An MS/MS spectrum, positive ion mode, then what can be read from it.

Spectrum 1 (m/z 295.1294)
strong [above 20% of base peak]: 255.1315; 295.1286 [precursor]
medium [5-20%]: 99.0442 [C5H7O2+]; 143.0944; 173.0963 [C12H13O+]; 177.0910 [C11H13O2+]; 191.1068 [C12H15O2+]; 194.0449 [C9H8NO4+]; 201.0912 [C13H13O2+ loss of CH6N2O3]; 210.1126 [C11H16NO3+ loss of C3H3NO2]; 219.1017 [C13H15O3+ loss of CH4N2O2]; 233.1286 [C13H17N2O2+ loss of CH2O3]; 234.1124 [C13H16NO3+ loss of CH3NO2]; 237.1121 [C13H17O4+ loss of CH2N2O]; 250.1075 [C13H16NO4+ loss of CH3NO]; 251.1388 [C13H19N2O3+ loss of CO2]
weak [below 5%]: 70.0653 [C4H8N+]; 81.0700 [C6H9+]; 86.0964 [C5H12N+]; 123.1169 [C9H15+]; 145.1013 [C11H13+]; 149.0963 [C10H13O+]; 156.1021 [C8H14NO2+]; 159.0805 [C11H11O+]; 178.0499 [C9H8NO3+]; 182.0450 [C8H8NO4+]; 188.1071 [C12H14NO+]; 198.1126 [C10H16NO3+ loss of C4H3NO2]; 202.1077 [C9H16NO4+ loss of C5H3NO]; 203.1068 [C13H15O2+ loss of CH4N2O3]; 209.1150; 227.1390; 249.1249; 277.1068; 277.1436; 277.2157
Annotation: The ion is C14H19N2O5+. This ion alone may not settle the call. Retention 176 s.

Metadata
Species: Alternaria
Instrument: Q Exactive
Extract: ethyl acetate
Material: fungal culture extract
Time: 3 weeks
Method: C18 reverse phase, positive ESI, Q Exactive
Study: Chemical and Genetic Fungal Diversity
Repository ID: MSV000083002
